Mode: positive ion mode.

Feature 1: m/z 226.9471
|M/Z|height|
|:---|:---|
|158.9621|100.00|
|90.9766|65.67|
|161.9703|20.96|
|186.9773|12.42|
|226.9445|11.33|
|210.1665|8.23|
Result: Reads as inorganic or metal-containing ion. A better scan would help confirm this. (p = 0.71). Retention 587 s.

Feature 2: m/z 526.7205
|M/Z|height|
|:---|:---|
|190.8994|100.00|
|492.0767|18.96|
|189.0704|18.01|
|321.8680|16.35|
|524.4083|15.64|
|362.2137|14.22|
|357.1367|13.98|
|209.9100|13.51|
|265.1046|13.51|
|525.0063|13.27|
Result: Reads as inorganic or metal-containing ion. A better scan would help confirm this. (p = 0.60). Retention 553 s.

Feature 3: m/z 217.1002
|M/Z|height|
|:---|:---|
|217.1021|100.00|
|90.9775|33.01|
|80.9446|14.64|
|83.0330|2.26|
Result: Reads as inorganic or metal-containing ion. A better scan would help confirm this. (p = 0.78). Retention 584 s.

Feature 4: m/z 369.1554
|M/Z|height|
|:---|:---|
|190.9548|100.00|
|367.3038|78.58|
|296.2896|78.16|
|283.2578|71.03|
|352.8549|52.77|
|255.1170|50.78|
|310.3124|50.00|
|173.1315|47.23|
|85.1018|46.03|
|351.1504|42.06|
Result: By mass alone: 85.1018 C6H13+. Retention 374 s.

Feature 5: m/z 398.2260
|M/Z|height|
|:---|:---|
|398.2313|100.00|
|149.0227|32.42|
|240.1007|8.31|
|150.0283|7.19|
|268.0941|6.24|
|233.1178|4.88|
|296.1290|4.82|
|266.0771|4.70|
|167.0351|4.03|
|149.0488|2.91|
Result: No annotation. Retention 426 s.

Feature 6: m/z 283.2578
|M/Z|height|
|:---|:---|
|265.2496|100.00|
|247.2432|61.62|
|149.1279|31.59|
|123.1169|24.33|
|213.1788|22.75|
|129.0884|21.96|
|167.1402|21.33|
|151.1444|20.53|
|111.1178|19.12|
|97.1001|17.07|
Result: Precursor loses H2O to 265.2496. Retention 464 s.

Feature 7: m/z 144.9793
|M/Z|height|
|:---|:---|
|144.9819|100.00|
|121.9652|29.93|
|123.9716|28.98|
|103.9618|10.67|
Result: Reads as inorganic or metal-containing ion. A better scan would help confirm this. (p = 0.69). Retention 546 s.

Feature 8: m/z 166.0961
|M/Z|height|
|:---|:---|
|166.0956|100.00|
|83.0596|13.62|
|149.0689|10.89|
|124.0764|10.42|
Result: Ion formula probably C8H12N3O+. A better scan would help confirm this. (p = 0.75). Retention 542 s.
Assigned peaks: 83.0596 = C4H7N2+ (C4H5NO lost) | 124.0764 = C7H10NO+ (CH2N2 lost)

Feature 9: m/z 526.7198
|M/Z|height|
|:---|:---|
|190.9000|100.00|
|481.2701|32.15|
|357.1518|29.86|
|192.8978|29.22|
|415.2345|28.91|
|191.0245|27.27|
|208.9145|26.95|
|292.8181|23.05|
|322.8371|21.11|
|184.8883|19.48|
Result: Reads as inorganic or metal-containing ion. A better scan would help confirm this. (p = 0.58). Retention 536 s.

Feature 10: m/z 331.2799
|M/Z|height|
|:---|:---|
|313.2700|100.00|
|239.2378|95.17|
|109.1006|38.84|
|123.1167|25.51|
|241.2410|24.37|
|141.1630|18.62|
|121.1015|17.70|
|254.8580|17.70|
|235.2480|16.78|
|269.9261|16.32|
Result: Precursor loses H2O to 313.2700. By mass alone: 141.1630 C10H21+. Retention 426 s.

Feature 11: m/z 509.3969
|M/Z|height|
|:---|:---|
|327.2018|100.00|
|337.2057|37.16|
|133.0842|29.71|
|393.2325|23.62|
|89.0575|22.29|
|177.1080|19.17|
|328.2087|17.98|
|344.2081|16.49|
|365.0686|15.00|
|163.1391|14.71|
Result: Ion formula probably C34H53O3+. This ion alone may not settle the call. Some main peaks are unassigned, so the spectrum may be mixed. Retention 414 s.

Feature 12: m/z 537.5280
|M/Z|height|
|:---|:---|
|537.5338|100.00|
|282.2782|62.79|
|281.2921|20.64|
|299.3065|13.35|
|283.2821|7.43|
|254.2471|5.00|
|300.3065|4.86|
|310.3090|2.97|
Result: [M+H]+ of C34H68N2O2; a weak lead is N-[2-(hexadecanoylamino)ethyl]hexadecanamide, CCCCCCCCCCCCCCCC(=O)NCCNC(=O)CCCCCCCCCCCCCCC or something close to it. Class: Fatty Acyls. (p = 0.65). Retention 532 s.
Possible structures for C34H68N2O2 [M+H]+ (probability): 0.65 N-[2-(hexadecanoylamino)ethyl]hexadecanamide, CCCCCCCCCCCCCCCC(=O)NCCNC(=O)CCCCCCCCCCCCCCC | 0.35 none of these
Assigned peaks: 254.2471 = C16H32NO+ | 281.2921 = C18H37N2+ | 282.2782 = C18H36NO+ | 299.3065 = C18H39N2O+ | 310.3090 = C20H40NO+ | 537.5338 = C34H69N2O2+ (precursor)

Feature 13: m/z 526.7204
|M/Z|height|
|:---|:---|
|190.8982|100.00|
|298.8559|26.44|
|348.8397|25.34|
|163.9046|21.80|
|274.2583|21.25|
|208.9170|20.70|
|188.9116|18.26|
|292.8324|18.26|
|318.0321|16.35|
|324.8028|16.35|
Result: Reads as inorganic or metal-containing ion. A better scan would help confirm this. (p = 0.53). Retention 532 s.

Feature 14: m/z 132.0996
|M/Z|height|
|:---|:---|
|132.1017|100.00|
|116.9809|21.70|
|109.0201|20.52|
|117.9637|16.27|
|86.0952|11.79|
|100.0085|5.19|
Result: Precursor loses CH2O2 to 86.0952. By mass alone: 86.0952 C5H12N+. Possible markers: 86.0952 (leucine or isoleucine immonium). Retention 513 s.

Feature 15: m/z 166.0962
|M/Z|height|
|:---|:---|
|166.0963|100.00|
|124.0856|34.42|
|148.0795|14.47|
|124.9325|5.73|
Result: Likely formula C8H11N3O ([M+H]+, ion C8H12N3O+). A better scan would help confirm this. (p = 0.79). Retention 583 s.
Possible structures for C8H11N3O [M+H]+ (probability): 0.07 N-(2,4-diaminophenyl)acetamide, CC(=O)Nc1ccc(N)cc1N | 0.05 CC(=O)Nc1nc(N)ccc1C (in silico) | 0.88 none of these
Assigned peaks: 124.0856 = C6H10N3+ (C2H2O lost) | 166.0963 = C8H12N3O+ (precursor)

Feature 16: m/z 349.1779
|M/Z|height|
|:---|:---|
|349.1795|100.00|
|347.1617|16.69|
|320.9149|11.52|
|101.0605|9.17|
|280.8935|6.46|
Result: Ion formula probably C21H26NaO3+. Retention 530 s.

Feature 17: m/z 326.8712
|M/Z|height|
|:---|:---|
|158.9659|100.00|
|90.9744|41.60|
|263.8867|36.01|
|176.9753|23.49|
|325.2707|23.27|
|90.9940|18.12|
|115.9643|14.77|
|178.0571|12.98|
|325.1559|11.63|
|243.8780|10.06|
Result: Reads as inorganic or metal-containing ion. A better scan would help confirm this. (p = 0.75). Retention 564 s.

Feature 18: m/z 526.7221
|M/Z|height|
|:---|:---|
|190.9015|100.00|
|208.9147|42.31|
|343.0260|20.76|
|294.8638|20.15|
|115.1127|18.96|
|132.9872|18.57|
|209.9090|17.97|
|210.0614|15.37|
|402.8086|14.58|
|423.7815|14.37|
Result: Reads as inorganic or metal-containing ion. A better scan would help confirm this. (p = 0.63). Retention 554 s.

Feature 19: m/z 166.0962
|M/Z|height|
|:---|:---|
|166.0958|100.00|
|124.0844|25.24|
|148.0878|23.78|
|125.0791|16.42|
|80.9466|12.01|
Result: Likely formula C8H11N3O ([M+H]+, ion C8H12N3O+). Retention 569 s.

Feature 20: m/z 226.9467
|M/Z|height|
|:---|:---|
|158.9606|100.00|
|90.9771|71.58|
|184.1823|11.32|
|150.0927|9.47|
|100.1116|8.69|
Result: Reads as inorganic or metal-containing ion. A better scan would help confirm this. (p = 0.58). Retention 588 s.

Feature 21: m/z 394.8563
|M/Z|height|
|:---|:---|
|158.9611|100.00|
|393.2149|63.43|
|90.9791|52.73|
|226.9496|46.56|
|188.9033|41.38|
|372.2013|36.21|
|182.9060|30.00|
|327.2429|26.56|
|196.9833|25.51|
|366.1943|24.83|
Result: Reads as inorganic or metal-containing ion. A better scan would help confirm this. (p = 0.73). Retention 574 s.

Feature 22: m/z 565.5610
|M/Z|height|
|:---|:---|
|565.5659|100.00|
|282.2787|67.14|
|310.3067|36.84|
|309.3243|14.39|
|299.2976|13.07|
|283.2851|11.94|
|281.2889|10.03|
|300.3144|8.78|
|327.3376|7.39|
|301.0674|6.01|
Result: [M+H]+ of C36H72N2O2; probably N-[2-(hexadecanoylamino)ethyl]octadecanamide, CCCCCCCCCCCCCCCCCC(=O)NCCNC(=O)CCCCCCCCCCCCCCC or a near isomer. Class: Fatty Acyls. (p = 0.74). Retention 517 s.
Possible structures for C36H72N2O2 [M+H]+ (probability): 0.74 N-[2-(hexadecanoylamino)ethyl]octadecanamide, CCCCCCCCCCCCCCCCCC(=O)NCCNC(=O)CCCCCCCCCCCCCCC | 0.26 none of these
Assigned peaks: 282.2787 = C18H36NO+ | 299.2976 = C19H39O2+ | 309.3243 = C20H41N2+ | 327.3376 = C20H43N2O+ | 565.5659 = C36H73N2O2+ (precursor)

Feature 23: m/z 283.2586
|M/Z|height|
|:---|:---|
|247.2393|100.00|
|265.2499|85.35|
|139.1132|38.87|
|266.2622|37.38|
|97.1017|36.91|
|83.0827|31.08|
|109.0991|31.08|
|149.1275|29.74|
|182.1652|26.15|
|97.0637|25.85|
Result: Precursor loses H2O to 265.2499, 2 H2O to 247.2393. Retention 462 s.

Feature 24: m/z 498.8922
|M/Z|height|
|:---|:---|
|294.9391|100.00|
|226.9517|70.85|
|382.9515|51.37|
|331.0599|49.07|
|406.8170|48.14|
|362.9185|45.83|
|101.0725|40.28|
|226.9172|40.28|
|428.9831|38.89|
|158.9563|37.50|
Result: Reads as inorganic or metal-containing ion. A better scan would help confirm this. (p = 0.78). Retention 592 s.

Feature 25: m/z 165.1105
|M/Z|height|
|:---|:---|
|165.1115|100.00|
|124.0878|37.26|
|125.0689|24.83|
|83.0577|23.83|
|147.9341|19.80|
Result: Ion formula probably C6H14N4Na+. A better scan would help confirm this. (p = 0.80). Retention 587 s.
Assigned peaks: 83.0577 = C2H8N2Na+ (C4H6N2 lost) | 124.0878 = C6H10N3+ (H4NNa lost) | 165.1115 = C6H14N4Na+ (precursor)

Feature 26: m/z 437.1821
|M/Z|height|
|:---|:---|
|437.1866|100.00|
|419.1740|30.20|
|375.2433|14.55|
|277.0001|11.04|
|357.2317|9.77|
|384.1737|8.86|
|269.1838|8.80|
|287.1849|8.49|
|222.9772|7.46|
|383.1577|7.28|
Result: Precursor loses H2O to 419.1740. Retention 371 s.

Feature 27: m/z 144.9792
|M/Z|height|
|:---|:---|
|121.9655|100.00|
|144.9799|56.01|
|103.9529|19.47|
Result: Reads as inorganic or metal-containing ion. A better scan would help confirm this. (p = 0.73). Retention 583 s.

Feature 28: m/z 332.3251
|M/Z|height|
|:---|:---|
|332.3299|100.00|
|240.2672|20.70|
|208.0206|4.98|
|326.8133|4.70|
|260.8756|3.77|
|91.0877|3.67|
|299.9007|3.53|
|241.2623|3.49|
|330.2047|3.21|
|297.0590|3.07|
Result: Precursor loses C3H9NO2 to 241.2623. By mass alone: 91.0877 C3H11N2O+. Retention 374 s.

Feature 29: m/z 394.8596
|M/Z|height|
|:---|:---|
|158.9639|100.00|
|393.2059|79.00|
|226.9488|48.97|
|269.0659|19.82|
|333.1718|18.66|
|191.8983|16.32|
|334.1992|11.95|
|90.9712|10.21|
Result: Likely salt cluster ion: C3H7O8Cl2Na5K+. A better scan would help confirm this. (p = 0.91). Retention 568 s.

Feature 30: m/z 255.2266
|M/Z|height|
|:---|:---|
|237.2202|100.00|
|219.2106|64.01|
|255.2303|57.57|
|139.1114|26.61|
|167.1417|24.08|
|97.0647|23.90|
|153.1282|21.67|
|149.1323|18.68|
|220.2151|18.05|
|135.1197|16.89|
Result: No annotation. Retention 431 s.

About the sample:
Sample origin: Homo sapiens
Mass spectrometer: maXis
Material: facial skin swab
Extract: ethanol-water 1:1
Method: C18 reverse phase, ESI positive, maXis
Clinical group: healthy
Study: Shiseido skin samples
Repository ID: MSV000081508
